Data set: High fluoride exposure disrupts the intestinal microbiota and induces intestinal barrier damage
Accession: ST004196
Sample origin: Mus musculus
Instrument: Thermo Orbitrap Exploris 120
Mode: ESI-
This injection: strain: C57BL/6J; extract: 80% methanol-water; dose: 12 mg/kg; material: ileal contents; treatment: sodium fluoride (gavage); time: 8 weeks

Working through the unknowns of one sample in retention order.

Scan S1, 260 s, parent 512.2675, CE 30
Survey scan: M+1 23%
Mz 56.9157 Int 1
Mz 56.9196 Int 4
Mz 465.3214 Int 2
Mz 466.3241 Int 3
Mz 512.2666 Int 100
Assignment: Tentative composition C26H42NO7S-. Another ion of the same compound would help confirm this.

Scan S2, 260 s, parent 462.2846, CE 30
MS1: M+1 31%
Mz 74.0246 Int 100 <C2H4NO2->
Mz 75.0281 Int 7
Mz 80.9650 Int 14
Mz 96.9601 Int 6
Mz 99.0449 Int 43 <C5H7O2->
Mz 100.0483 Int 9
Mz 277.1467 Int 21
Mz 400.2925 Int 6
Mz 419.2418 Int 23 <C24H35O6->
Mz 420.3054 Int 7
Assignment: C26H40NO6-; most likely C26H41NO6 as [M-H]-. No structure assigned. Class: Steroids and steroid derivatives.
Structure candidates for C26H41NO6 [M-H]-, most likely first: 0.38 7-oxo-glycodeoxycholate, CC(CCC(=O)NCC(=O)O)C1CCC2C3C(=O)CC4CC(O)CCC4(C)C3CC(O)C12C | 0.62 something else

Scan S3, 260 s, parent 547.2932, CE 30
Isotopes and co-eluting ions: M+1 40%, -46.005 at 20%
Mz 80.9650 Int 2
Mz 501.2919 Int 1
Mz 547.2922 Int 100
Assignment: Tentative composition C27H49O7P2-. This scan alone may not settle the call.

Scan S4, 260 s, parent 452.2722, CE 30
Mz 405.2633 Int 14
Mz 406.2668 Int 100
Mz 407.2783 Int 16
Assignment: Composition C25H39O7-; not identified further. What was isolated is the M+1 isotope of that ion.

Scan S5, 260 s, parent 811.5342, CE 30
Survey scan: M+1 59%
Mz 405.2630 Int 100 <C24H37O5->
Mz 406.2665 Int 5
Assignment: Tentative composition C48H75O10-. Class: Steroids and steroid derivatives.

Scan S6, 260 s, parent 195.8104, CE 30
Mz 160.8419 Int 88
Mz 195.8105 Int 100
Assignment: Reads as inorganic or metal-containing ion. This scan alone may not settle the call.

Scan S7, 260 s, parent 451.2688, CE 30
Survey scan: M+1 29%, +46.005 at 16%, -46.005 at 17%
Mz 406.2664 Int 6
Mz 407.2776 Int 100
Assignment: Tentative composition C25H39O7-.

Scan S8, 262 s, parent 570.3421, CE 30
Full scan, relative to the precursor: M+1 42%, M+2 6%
Mz 180.0661 Int 11 <C9H10NO3->
Mz 464.3007 Int 1 <C26H42NO6->
Mz 526.3536 Int 2 <C32H48NO5->
Mz 570.3412 Int 100 <precursor>
Assignment: [M-H]- of C33H49NO7; probably Tyr-CA, CC(CCC(=O)NC(Cc1ccc(O)cc1)C(=O)O)C1CCC2C3C(O)CC4CC(O)CCC4(C)C3CC(O)C12C or a near isomer. Class: Steroids and steroid derivatives.
Structure candidates for C33H49NO7 [M-H]-, most likely first: 0.10 Tyr-CA, CC(CCC(=O)NC(Cc1ccc(O)cc1)C(=O)O)C1CCC2C3C(O)CC4CC(O)CCC4(C)C3CC(O)C12C | 0.05 Tyr-aMCA, CC(CCC(=O)NC(Cc1ccc(O)cc1)C(=O)O)C1CCC2C3C(O)C(O)C4CC(O)CCC4(C)C3CCC12C (in silico) | 0.03 CC(CCC(=O)NC(Cc1ccc(O)cc1)C(=O)O)C1C(O)CC2C3C(O)CC4CC(O)CCC4(C)C3CCC21C (in silico) | 0.82 something else

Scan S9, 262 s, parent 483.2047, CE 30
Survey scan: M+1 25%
Mz 96.9599 Int 100 <HO4S->
Mz 255.2324 Int 9 <C16H31O2->
Mz 483.2029 Int 77 <precursor>
Assignment: Tentative composition C24H35O8S-.

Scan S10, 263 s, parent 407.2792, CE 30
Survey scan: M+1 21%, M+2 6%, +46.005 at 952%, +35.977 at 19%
Mz 59.0137 Int 2 <C2H3O2->
Mz 307.1906 Int 1 <C18H27O4->
Mz 407.2783 Int 100 <precursor>
Assignment: C24H39O5-; most likely C24H40O5 as [M-H]-. No structure assigned.

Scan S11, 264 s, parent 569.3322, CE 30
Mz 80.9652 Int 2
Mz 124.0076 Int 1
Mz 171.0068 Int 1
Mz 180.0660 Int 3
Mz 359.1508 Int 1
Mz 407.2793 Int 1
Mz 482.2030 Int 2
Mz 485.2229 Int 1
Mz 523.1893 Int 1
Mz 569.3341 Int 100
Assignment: Tentative composition C30H49O10-. This scan alone may not settle the call.

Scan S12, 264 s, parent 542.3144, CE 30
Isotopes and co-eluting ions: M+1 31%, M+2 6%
Mz 61.9883 Int 9
Mz 78.9858 Int 13 <CH3O2S->
Mz 96.9597 Int 11 <HO4S->
Mz 297.1185 Int 26 <C18H19NOS-•>
Mz 406.2946 Int 100 <C24H40NO4->
Mz 407.2981 Int 54 <C25H43O2S->
Mz 408.3013 Int 80
Mz 464.3019 Int 7 <C26H42NO6->
Mz 497.3091 Int 11
Mz 498.3113 Int 76
Assignment: Composition C28H48NO7S-; not identified further. Class: Steroids and steroid derivatives. This scan alone may not settle the call.

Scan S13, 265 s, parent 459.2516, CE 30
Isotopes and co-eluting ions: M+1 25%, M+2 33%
Mz 73.0295 Int 5 <C3H5O2->
Mz 78.9858 Int 6
Mz 80.9651 Int 7
Mz 100.9334 Int 10
Mz 118.0967 Int 4
Mz 166.0494 Int 5
Mz 257.2397 Int 5
Mz 421.2588 Int 30
Mz 423.2737 Int 100 <C24H39O6->
Assignment: C24H40ClO6-; most likely C24H40O6 as [M+Cl]-. No structure assigned. Another ion of the same compound would help confirm this.

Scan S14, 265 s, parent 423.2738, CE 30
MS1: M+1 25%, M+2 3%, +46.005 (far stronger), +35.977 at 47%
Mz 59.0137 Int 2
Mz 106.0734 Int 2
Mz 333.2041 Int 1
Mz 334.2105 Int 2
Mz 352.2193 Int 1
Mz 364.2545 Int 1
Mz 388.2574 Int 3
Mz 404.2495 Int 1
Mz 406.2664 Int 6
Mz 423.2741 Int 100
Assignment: Composition C24H39O6-; not identified further. This scan alone may not settle the call.

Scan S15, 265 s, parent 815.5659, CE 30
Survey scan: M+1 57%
Mz 407.2783 Int 100 <C24H39O5->
Mz 408.2822 Int 4
Assignment: Tentative composition C48H79O10-.

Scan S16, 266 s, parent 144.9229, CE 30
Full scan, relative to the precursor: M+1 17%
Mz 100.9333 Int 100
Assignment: Reads as inorganic or metal-containing ion. This scan alone may not settle the call.

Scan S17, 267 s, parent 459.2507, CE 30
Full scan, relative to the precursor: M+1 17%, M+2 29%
Mz 51.0276 Int 4
Mz 80.9653 Int 8
Mz 96.9604 Int 5
Mz 100.9333 Int 6
Mz 415.2862 Int 8
Mz 421.2562 Int 10
Mz 423.2737 Int 100 <C24H39O6->
Mz 423.3464 Int 5
Assignment: C24H40ClO6-; most likely C24H40O6 as [M+Cl]-. No structure assigned. Another ion of the same compound would help confirm this.

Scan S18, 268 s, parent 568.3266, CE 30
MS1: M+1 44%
Mz 180.0662 Int 75 <C9H10NO3->
Mz 181.0696 Int 21
Mz 407.2799 Int 7 <C24H39O5->
Mz 463.2878 Int 8
Mz 524.3365 Int 6 <C32H46NO5->
Mz 525.3411 Int 23
Mz 532.1425 Int 6
Mz 533.1459 Int 9
Mz 534.1409 Int 12
Mz 568.3269 Int 100 <precursor>
Assignment: C33H46NO7-; most likely C33H47NO7 as [M-H]-. No structure assigned. Class: Steroids and steroid derivatives.
Structure candidates for C33H47NO7 [M-H]-, most likely first: 0.10 CC(CCC(=O)NC(Cc1ccc(O)cc1)C(=O)O)C1CCC2C3C(O)CC4CC(=O)CCC4(C)C3CC(O)C12C (in silico) | 0.04 CC(CCC(=O)NC(Cc1ccc(O)cc1)C(=O)O)C1CCC2C3C(=O)C(O)C4CC(O)CCC4(C)C3CCC12C (in silico) | 0.86 something else

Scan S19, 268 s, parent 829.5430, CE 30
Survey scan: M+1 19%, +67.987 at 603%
Mz 405.2634 Int 100 <C24H37O5->
Mz 407.2790 Int 29 <C24H39O5->
Mz 421.2585 Int 52 <C24H37O6->
Mz 423.2739 Int 56 <C24H39O6->
Mz 487.2361 Int 6
Assignment: Tentative composition C48H77O11-. Class: Steroids and steroid derivatives.

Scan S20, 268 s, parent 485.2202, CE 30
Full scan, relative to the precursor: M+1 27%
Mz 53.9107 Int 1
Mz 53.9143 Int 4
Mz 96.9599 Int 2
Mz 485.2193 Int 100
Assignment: Tentative composition C24H37O8S-.

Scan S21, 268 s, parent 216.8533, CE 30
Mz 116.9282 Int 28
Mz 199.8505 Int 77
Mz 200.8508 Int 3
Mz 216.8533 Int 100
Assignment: Reads as inorganic or metal-containing ion.

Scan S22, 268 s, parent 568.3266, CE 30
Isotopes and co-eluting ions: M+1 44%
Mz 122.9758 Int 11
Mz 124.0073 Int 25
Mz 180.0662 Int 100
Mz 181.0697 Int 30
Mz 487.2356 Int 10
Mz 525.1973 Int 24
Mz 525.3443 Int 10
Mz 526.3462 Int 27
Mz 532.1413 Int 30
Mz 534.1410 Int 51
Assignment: C33H46NO7-; most likely C33H47NO7 as [M-H]-. No structure assigned. Much of the strong signal is not assigned to this ion.

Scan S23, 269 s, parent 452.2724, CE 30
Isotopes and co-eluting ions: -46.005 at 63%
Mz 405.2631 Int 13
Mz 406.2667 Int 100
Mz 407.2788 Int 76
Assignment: Composition C25H39O7-; not identified further. What was isolated is the M+1 isotope of that ion.

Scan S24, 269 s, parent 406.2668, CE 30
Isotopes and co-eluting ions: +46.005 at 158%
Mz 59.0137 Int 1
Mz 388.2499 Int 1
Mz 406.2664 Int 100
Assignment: Composition C24H37O5-; not identified further. What was isolated is the M+1 isotope of that ion.

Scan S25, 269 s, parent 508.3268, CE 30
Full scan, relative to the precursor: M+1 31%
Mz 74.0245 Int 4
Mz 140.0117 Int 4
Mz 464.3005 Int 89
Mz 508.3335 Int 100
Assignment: Candidate ion formulas, none certain: C28H46NO7-, score 0.93. Top candidate: [M-H]- of C28H47NO7. Under C28H46NO7-: main product ions: 464.3005 C26H42NO6-, 74.0245 C2H4NO2-. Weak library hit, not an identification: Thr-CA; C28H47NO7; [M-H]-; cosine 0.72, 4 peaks.

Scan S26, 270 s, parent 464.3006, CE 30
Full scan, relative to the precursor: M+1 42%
Mz 74.0246 Int 4 <C2H4NO2->
Mz 100.9335 Int 1
Mz 420.3119 Int 1 <C25H42NO4->
Mz 464.2996 Int 100 <precursor>
Assignment: [M-H]- of C26H43NO6; a weak lead is glycocholic acid, CC(CCC(=O)NCC(=O)O)C1CCC2C3C(O)CC4CC(O)CCC4(C)C3CC(O)C12C or something close to it.
Structure candidates for C26H43NO6 [M-H]-, most likely first: 0.36 glycocholic acid, CC(CCC(=O)NCC(=O)O)C1CCC2C3C(O)CC4CC(O)CCC4(C)C3CC(O)C12C | 0.12 CC(CCC(=O)NCC(=O)O)C1CCC2C3CC(O)C4C(O)CCCC4(C)C3CC(O)C12C | 0.12 CC(CCC(=O)NCC(=O)O)C1CCC2C3CC(O)C4CC(O)CCC4(C)C3CC(O)C12C | 0.05 CC(CCC(=O)NCC(=O)O)C1CCC2C3(O)CCC4CC(O)CCC4(C)C3CC(O)C12C | 0.05 CC(CCC(=O)NCC(=O)O)C1CCC2C3C(O)CC4CC(O)CCC4(C)C3CC(C)C12O | 0.30 something else

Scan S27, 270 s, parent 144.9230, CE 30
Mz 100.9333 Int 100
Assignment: Reads as inorganic or metal-containing ion. This scan alone may not settle the call.

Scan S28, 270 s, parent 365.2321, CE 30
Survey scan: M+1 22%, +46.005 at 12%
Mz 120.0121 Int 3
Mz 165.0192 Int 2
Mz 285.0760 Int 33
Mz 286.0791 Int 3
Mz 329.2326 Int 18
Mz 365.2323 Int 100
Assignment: Tentative composition C21H33O5-. This scan alone may not settle the call.

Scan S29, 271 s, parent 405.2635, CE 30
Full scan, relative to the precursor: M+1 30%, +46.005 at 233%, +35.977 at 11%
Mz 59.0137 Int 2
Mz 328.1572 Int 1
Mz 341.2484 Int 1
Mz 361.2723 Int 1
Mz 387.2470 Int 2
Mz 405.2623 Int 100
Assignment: C24H37O5-; most likely C24H38O5 as [M-H]-. No structure assigned.

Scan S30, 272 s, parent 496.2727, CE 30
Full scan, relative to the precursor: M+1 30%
Mz 87.0085 Int 1 <C3H3O3->
Mz 88.0039 Int 1 <C2H2NO3->
Mz 496.2718 Int 100 <precursor>
Assignment: Tentative composition C26H42NO6S-. Another ion of the same compound would help confirm this.

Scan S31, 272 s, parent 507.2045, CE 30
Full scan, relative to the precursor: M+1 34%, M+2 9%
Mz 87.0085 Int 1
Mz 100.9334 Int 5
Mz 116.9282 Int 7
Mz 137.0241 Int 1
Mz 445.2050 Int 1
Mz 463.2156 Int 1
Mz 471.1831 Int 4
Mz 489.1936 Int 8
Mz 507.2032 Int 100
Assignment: Precursor loses H2O to 489.1936, 2 H2O to 471.1831, CO2 to 463.2156. No formula scored well. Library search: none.

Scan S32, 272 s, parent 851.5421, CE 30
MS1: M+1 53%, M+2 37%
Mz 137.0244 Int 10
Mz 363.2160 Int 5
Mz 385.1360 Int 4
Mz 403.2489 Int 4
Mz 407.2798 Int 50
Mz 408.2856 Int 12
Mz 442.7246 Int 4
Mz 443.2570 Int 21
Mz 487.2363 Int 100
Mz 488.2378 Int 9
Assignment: Composition C48H80ClO10-; not identified further. Another ion of the same compound would help confirm this.

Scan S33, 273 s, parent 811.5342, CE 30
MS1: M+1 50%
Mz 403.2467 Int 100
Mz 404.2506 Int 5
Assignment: Composition C48H75O10-; not identified further. This scan alone may not settle the call.

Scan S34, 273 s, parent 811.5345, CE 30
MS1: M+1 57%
Mz 403.2477 Int 76 <C24H35O5->
Mz 404.2508 Int 100 <C31H32-•>
Mz 405.2580 Int 82 <C31H33->
Mz 407.2787 Int 22 <C24H39O5->
Assignment: Tentative composition C48H75O10-. Class: Steroids and steroid derivatives.
